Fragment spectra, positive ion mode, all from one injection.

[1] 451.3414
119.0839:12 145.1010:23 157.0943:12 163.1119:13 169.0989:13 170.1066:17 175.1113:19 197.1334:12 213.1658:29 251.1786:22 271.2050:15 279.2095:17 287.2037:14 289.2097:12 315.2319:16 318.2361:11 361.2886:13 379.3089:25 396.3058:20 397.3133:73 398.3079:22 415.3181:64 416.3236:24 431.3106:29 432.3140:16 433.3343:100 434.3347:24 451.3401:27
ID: Tentative composition C27H47O5+. Elutes at 4.5 min.

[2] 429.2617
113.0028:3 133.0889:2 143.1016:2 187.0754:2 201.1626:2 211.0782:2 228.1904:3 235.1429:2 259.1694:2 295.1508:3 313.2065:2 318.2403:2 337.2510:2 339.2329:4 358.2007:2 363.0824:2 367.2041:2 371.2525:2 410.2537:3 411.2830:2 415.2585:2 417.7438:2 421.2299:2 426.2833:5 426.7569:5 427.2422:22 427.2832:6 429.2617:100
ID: Tentative composition C24H38NaO5+. Elutes at 4.4 min.

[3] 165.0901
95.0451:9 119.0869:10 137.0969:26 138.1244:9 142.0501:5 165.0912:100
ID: Tentative composition C10H13O2+. Elutes at 4.3 min.

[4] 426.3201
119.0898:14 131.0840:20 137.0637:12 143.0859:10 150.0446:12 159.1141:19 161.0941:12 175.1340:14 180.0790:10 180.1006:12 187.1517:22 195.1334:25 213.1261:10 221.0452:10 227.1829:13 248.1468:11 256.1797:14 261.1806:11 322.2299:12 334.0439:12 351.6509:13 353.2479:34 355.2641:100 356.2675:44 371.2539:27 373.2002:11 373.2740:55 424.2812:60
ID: Tentatively cholic acid, CC(CCC(=O)O)C1CCC2C3C(O)CC4CC(O)CCC4(C)C3CC(O)C12C or a related isomer (C24H40O5, [M+NH4]+). Some main peaks are unassigned, so the spectrum may be mixed. Elutes at 4.0 min.

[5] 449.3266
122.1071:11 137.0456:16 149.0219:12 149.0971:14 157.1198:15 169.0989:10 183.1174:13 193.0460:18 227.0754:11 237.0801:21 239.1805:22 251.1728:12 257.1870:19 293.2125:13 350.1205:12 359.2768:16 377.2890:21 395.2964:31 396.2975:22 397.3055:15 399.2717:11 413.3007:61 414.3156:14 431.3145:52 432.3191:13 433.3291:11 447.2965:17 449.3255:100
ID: Composition C27H45O5+; not identified further. Elutes at 4.2 min.

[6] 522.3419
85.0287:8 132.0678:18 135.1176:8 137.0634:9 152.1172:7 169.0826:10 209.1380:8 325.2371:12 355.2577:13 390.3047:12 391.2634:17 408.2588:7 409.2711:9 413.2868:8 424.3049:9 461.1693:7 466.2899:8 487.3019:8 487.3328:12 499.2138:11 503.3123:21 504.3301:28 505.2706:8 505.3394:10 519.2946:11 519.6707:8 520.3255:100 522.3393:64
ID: Tentative composition C29H48NO7+. Elutes at 4.5 min.

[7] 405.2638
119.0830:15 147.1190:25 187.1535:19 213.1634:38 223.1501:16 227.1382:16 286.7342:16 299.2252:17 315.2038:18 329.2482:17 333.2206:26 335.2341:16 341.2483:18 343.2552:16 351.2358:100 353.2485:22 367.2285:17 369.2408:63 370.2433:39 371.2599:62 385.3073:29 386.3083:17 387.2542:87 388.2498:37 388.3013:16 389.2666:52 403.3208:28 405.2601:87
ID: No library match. No confident formula. Losses from the precursor: H2O to 387.2542, CH2O2 + H2O to 341.2483. Elutes at 4.6 min.

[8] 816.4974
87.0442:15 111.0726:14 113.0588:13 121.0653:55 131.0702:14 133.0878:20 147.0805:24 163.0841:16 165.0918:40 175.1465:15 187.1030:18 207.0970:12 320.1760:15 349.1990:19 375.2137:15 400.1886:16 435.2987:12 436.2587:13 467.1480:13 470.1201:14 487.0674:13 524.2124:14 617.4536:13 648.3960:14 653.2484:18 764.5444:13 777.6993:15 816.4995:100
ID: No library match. No confident formula. Fragments with one fitting formula: 121.0653 C8H9O+, 87.0442 C4H7O2+. Elutes at 4.2 min.

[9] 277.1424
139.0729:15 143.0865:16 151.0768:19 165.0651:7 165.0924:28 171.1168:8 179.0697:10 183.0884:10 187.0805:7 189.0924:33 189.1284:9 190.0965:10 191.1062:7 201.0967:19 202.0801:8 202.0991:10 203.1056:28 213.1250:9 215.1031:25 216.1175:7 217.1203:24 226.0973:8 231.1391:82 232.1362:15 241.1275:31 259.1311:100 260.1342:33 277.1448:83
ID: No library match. No confident formula. Losses from the precursor: H2O to 259.1311. Fragments with one fitting formula: 171.1168 C13H15+, 143.0865 C11H11+. Elutes at 3.9 min.

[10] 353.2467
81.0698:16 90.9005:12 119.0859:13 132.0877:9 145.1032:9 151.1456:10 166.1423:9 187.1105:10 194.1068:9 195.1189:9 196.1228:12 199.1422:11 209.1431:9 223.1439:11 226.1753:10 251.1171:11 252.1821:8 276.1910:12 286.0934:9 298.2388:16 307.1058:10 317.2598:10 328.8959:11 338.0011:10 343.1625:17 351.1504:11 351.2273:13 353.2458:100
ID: Tentative composition C24H33O2+. This scan alone may not settle the call. Elutes at 4.1 min.

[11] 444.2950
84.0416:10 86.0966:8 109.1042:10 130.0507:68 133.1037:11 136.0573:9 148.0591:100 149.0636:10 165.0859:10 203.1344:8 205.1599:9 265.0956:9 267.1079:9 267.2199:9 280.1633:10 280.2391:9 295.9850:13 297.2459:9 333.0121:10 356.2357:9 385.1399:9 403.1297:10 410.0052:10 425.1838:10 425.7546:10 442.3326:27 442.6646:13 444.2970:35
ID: Ion C23H42NO7+, likely [M+H]+ of C23H41NO7; structure open. Elutes at 4.5 min.

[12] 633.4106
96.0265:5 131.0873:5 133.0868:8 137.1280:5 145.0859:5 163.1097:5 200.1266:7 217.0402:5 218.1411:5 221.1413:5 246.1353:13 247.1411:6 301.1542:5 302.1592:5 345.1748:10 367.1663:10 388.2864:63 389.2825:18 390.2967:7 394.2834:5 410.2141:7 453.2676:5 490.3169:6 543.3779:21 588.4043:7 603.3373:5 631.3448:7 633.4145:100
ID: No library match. No confident formula. Fragments with one fitting formula: 133.0868 C6H13O3+. Elutes at 4.3 min.

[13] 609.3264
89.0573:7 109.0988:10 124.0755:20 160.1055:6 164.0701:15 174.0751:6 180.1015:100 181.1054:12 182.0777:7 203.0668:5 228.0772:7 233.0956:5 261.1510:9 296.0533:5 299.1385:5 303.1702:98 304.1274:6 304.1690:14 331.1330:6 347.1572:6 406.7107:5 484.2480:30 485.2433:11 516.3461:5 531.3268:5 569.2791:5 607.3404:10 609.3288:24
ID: Ion C33H45N4O7+, likely [M+H]+ of C33H44N4O7; structure open. This scan alone may not settle the call. Elutes at 4.0 min.
Structure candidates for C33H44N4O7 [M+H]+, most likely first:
- 22% CCC1=C(C)C(Cc2[nH]c(Cc3[nH]c(CC4NC(=O)C(C)=C4CCO)c(C)c3CCC(=O)O)c(CCC(=O)O)c2C)NC1=O
- 3% CC=C1C(=O)NC(Cc2[nH]c(Cc3[nH]c(=CC4NC(=O)C(C)C4CC)c(=CO)c3CCC(=O)O)c(CCC(=O)O)c2C)C1C
- 3% CCC1C(=O)NC(Cc2[nH]c(Cc3[nH]c(C=C4NC(=O)C(C)C4CC)c(C)c3CCC(=O)O)c(CCC(=O)O)c2C)C1=CO
- 72% other
Annotated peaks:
- 124.0755: C7H10NO+
- 164.0701: C9H10NO2+
- 180.1015: C10H14NO2+
- 182.0777: C4H12N3O5+
- 203.0668: C7H11N2O5+
- 228.0772: C12H10N3O2+
- 233.0956: C17H13O+
- 296.0533: C11H10N3O7+
- 299.1385: C17H19N2O3+
- 303.1702: C17H23N2O3+
- 304.1690: C21H22NO+
- 331.1330: C22H19O3+
- 347.1572: C13H23N4O7+
- 484.2480: C31H34NO4+ (C2H11N3O3 lost)
- 485.2433: C30H33N2O4+ (C3H12N2O3 lost)
- 609.3288: precursor

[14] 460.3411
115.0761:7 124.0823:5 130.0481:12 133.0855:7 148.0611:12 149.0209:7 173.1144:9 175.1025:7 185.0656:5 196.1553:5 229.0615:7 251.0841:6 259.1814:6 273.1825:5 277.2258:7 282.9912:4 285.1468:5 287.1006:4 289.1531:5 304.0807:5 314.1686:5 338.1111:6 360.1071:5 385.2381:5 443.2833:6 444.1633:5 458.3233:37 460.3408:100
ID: Tentative composition C28H46NO4+. Elutes at 3.9 min.

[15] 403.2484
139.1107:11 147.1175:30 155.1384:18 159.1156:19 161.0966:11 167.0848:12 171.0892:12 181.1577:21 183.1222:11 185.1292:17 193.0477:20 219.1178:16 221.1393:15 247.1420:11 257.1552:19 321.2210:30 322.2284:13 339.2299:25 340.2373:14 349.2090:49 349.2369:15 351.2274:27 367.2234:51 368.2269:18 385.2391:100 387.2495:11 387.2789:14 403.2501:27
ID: Ion C24H35O5+, likely [M+H]+ of C24H34O5; structure open. Likely class: Steroids and steroid derivatives. Elutes at 4.2 min.
Structure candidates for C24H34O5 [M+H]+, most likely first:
- 4% 3,12,15-Trioxo-5beta-cholan-24-oic Acid, CC(CCC(=O)O)C1CC(=O)C2C3CCC4CC(=O)CCC4(C)C3CC(=O)C12C
- 4% CC(CCC(=O)O)C1CCC2C3CC(=O)C4CC(=O)CCC4(C)C3CC(=O)C12C
- 4% CC(CCC(=O)O)C1CCC2C3CCC4=C(O)C(=O)CCC4(C)C3CC(=O)C12C
- 3% Dehydrocholic acid, CC(CCC(=O)O)C1CCC2C3C(=O)CC4CC(=O)CCC4(C)C3CC(=O)C12C
- 85% other
Annotated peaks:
- 147.1175: C11H15+
- 161.0966: C11H13O+
- 167.0848: C13H11+
- 181.1577: C12H21O+
- 219.1178: C17H15+ (C7H20O5 lost)
- 257.1552: C17H21O2+ (C7H14O3 lost)
- 321.2210: C23H29O+ (CH6O4 lost)
- 322.2284: C23H30O+•
- 339.2299: C23H31O2+ (CH2O2 + H2O lost)
- 349.2369: C21H33O4+ (C3H2O lost)
- 385.2391: C24H33O4+ (H2O lost)
- 403.2501: precursor

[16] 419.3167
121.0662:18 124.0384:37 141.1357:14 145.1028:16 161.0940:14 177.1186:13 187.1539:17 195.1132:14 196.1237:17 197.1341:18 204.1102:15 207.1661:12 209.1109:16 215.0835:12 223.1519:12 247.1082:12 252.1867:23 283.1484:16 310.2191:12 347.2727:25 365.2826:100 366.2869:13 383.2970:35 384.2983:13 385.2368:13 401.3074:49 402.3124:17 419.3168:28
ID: Tentative composition C26H43O4+. Elutes at 4.2 min.

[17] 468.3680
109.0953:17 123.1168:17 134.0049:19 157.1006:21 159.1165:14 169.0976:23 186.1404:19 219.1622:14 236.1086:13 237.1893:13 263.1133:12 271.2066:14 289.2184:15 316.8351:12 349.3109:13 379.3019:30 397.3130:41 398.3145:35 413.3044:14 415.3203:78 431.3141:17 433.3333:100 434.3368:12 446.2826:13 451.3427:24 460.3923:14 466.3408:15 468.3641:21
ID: Composition C27H50NO5+; not identified further. Elutes at 4.4 min.

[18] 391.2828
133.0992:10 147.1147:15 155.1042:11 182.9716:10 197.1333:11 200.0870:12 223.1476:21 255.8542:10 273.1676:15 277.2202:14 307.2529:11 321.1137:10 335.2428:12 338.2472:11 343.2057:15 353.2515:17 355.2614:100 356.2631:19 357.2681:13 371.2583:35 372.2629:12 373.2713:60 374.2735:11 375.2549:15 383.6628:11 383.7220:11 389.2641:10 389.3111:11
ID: Composition C24H39O4+; not identified further. Elutes at 4.1 min.

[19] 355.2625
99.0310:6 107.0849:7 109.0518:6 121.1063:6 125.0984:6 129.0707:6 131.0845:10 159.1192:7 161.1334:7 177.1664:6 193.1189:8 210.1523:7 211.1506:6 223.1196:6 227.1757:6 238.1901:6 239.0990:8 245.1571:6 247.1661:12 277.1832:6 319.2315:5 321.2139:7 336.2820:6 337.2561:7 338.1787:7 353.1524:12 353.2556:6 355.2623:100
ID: Tentative composition C24H35O2+. Elutes at 4.3 min.

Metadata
Sample origin: Homo sapiens
MS platform: maXis impact HD
This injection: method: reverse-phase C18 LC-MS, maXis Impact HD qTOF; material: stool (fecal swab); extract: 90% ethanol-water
Project: American Gut Phase 1 - Metabolomics
Tags: human, stool, fecal, metabolome
